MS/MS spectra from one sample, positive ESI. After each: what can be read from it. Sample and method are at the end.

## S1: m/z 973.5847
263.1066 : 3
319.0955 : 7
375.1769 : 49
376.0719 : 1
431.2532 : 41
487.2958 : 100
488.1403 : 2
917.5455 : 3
Best ion formula, uncertain: C58H87O8P2+. Another ion of the same compound would help confirm this. RT 832 s.

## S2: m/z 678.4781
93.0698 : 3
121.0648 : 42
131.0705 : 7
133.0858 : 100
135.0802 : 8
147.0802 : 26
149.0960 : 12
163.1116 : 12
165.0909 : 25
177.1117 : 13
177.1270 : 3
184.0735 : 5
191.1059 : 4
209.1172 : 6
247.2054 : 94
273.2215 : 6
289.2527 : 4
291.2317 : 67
[M+NH4]+ of C35H64O11; a weak lead is CCCCCCCCCc1ccc(OCCOCCOCCOCCOCCOCCOCCOCCOCCOCCO)cc1 or something close to it. Class: Phenol ethers. RT 869 s.
Structure candidates for C35H64O11 [M+NH4]+, most likely first: CCCCCCCCCc1ccc(OCCOCCOCCOCCOCCOCCOCCOCCOCCOCCO)cc1: 18% | CC(C)CC(C)CC(C)c1ccc(OCCOCCOCCOCCOCCOCCOCCOCCOCCOCCO)cc1: 6% | CCC(C)CCC(CC)c1ccc(OCCOCCOCCOCCOCCOCCOCCOCCOCCOCCO)cc1: 6% | CCCCCCC(C)(C)c1ccc(OCCOCCOCCOCCOCCOCCOCCOCCOCCOCCO)cc1: 4% | CC(C)CCCCCCc1ccc(OCCOCCOCCOCCOCCOCCOCCOCCOCCOCCO)cc1: 3% | other: 63%
Annotated peaks: 291.2317 C19H31O2+ | 289.2527 C20H33O+ | 273.2215 C19H29O+ | 247.2054 C17H27O+ | 209.1172 C12H17O3+ | 177.1117 C8H17O4+ | 165.0909 C10H13O2+ | 163.1116 C11H15O+ | 149.0960 C10H13O+ | 147.0802 C10H11O+ | 135.0802 C9H11O+ | 133.0858 C6H13O3+ | 131.0705 C6H11O3+ | 121.0648 C8H9O+

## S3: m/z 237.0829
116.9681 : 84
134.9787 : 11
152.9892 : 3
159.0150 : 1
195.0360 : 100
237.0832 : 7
Probably not a sample metabolite as such: calcium adduct ion, CaC8H21O3S+. RT 870 s.

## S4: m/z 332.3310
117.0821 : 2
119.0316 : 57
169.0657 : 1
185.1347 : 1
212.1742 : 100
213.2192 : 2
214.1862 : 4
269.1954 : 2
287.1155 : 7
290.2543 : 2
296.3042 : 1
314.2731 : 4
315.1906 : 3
Composition C23H42N+; not identified further. This scan alone may not settle the call. Some main peaks are unassigned, so the spectrum may be mixed. RT 875 s.

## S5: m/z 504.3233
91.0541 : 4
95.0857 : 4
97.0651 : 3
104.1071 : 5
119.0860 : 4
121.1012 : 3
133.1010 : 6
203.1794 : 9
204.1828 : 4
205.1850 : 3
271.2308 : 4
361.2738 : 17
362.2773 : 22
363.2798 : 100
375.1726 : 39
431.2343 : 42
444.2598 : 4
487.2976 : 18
Best ion formula, uncertain: C29H47NO4P+. RT 876 s.
Structure candidates for C29H43O4P [M+NH4]+, most likely first: CC(C)(C)c1cc2c(c(C(C)(C)C)c1)OP(=O)(O)Oc1c(cc(C(C)(C)C)cc1C(C)(C)C)C2: 38% | COP1(=O)Oc2c(cc(C(C)(C)C)cc2C(C)(C)C)-c2cc(C(C)(C)C)cc(C(C)(C)C)c2O1: 4% | other: 58%
Annotated peaks: 487.2976 C29H44O4P+ loss of NH3 | 431.2343 C25H36O4P+ loss of C4H11N | 375.1726 C21H28O4P+ | 203.1794 C15H23+ | 133.1010 C10H13+

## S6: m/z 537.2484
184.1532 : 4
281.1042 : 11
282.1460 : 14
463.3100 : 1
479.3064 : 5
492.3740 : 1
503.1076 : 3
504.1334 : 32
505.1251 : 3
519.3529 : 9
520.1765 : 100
Reads as siloxane background ion. This scan alone may not settle the call. RT 879 s.

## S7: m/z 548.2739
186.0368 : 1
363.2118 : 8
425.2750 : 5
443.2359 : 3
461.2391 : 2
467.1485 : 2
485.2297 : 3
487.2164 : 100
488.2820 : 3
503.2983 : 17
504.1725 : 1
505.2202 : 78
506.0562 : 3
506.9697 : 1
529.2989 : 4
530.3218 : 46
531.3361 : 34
Composition C27H44NNaO7P+; not identified further. This scan alone may not settle the call. Some main peaks are unassigned, so the spectrum may be mixed. RT 904 s.

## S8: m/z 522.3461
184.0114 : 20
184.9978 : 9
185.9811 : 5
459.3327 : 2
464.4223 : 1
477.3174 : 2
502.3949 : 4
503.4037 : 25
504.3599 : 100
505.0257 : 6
Best ion formula, uncertain: C26H51NO7P+. What was isolated is the M+2 isotope of that ion. RT 918 s.

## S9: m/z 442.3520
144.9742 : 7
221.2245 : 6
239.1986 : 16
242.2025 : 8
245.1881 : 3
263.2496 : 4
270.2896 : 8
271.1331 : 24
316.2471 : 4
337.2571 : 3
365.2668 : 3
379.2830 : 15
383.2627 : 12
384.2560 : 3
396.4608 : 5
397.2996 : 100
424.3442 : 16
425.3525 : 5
Composition C25H48NO5+; not identified further. This scan alone may not settle the call. RT 929 s.

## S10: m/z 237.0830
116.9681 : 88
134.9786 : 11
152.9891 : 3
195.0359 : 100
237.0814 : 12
Probably not a sample metabolite as such: calcium adduct ion, CaC8H21O3S+. RT 932 s.

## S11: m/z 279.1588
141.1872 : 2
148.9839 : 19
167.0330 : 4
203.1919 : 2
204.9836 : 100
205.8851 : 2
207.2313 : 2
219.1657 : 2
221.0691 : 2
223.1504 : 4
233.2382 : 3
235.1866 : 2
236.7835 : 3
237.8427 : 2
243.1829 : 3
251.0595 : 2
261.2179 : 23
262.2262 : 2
Composition C16H23O4+; not identified further. This scan alone may not settle the call. Some main peaks are unassigned, so the spectrum may be mixed. RT 950 s.

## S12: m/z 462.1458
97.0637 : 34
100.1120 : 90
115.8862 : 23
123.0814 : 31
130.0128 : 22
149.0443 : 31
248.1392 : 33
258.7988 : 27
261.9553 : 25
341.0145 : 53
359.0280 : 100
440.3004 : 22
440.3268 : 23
Reads as siloxane background ion. RT 952 s.

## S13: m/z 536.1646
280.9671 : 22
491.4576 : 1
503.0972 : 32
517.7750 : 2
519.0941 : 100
Reads as siloxane background ion. This scan alone may not settle the call. RT 961 s.

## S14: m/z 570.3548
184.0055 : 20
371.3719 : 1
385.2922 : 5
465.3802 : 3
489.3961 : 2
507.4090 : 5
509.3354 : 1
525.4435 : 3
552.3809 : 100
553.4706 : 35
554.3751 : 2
Composition C30H53NO7P+; not identified further. This scan alone may not settle the call. Some main peaks are unassigned, so the spectrum may be mixed. RT 963 s.

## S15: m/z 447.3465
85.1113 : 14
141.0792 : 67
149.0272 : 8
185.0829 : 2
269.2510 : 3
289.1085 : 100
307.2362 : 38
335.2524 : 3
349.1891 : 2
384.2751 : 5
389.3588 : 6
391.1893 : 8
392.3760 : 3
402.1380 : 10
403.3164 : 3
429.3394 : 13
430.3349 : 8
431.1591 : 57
Best ion formula, uncertain: C28H47O4+. Some main peaks are unassigned, so the spectrum may be mixed. RT 970 s.

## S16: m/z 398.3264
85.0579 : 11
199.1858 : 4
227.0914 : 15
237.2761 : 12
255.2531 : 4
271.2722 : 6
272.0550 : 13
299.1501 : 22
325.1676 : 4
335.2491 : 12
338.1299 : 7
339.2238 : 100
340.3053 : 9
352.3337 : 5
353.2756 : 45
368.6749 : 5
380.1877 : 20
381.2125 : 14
Composition C23H44NO4+; not identified further. This scan alone may not settle the call. Some main peaks are unassigned, so the spectrum may be mixed. RT 971 s.

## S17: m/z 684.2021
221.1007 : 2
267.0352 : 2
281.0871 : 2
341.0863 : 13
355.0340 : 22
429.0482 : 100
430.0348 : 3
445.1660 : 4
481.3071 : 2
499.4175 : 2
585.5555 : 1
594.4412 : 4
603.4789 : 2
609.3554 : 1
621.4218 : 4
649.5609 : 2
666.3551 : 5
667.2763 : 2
Reads as siloxane background ion. This scan alone may not settle the call. RT 972 s.

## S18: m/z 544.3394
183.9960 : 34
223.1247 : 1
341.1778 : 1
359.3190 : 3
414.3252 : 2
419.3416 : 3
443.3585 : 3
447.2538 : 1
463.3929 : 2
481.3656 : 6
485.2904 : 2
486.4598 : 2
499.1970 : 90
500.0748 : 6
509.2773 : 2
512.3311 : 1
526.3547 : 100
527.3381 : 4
Composition C28H51NO7P+; not identified further. This scan alone may not settle the call. Some main peaks are unassigned, so the spectrum may be mixed. RT 983 s.

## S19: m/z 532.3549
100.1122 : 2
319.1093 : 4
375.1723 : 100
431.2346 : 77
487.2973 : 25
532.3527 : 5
Mass differences fit C2H7N to 487.2973. Candidate ion formulas, none certain: C31H51NO4P+, score 0.22. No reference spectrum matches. RT 985 s.

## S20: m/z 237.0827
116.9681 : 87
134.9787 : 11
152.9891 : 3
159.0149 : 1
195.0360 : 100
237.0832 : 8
Probably not a sample metabolite as such: calcium adduct ion, CaC8H21O3S+. RT 992 s.

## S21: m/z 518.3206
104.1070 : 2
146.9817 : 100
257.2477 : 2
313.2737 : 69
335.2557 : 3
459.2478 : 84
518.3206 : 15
C24H50NNaO7P+; most likely C24H50NO7P as [M+Na]+. No structure assigned. Class: Glycerophospholipids. RT 994 s.
Annotated peaks: 518.3206 precursor | 459.2478 C21H41NaO7P+ loss of C3H9N | 313.2737 C19H37O3+ | 146.9817 C2H5NaO4P+

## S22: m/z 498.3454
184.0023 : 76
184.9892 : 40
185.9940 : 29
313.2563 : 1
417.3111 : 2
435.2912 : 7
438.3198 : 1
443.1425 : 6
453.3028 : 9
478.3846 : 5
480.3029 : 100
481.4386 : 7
Best ion formula, uncertain: C24H51NO7P+. What was isolated is the M+2 isotope of that ion. RT 996 s.

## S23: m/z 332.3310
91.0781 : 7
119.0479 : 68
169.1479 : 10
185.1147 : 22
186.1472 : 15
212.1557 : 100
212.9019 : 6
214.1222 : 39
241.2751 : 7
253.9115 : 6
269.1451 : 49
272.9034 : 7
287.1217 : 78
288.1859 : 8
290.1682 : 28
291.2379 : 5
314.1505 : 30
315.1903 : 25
Best ion formula, uncertain: C23H42N+. This scan alone may not settle the call. Some main peaks are unassigned, so the spectrum may be mixed. RT 1005 s.

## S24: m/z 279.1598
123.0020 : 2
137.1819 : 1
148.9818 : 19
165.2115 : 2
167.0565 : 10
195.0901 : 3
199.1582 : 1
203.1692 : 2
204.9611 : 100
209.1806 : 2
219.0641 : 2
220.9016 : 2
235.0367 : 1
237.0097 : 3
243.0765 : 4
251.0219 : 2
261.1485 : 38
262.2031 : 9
Best ion formula, uncertain: C16H23O4+. This scan alone may not settle the call. Some main peaks are unassigned, so the spectrum may be mixed. RT 1013 s.

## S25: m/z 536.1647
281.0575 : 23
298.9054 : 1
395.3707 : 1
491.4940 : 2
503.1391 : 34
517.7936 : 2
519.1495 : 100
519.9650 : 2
Reads as siloxane background ion. This scan alone may not settle the call. RT 1027 s.

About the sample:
Source: Mus musculus
Acquired on: LTQ Orbitrap Velos Pro
Material: lung
Time: 1 days
Method: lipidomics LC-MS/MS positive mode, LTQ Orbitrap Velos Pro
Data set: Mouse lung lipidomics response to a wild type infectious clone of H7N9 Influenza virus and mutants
Keywords: omics, lipidomics, H7N9
Repository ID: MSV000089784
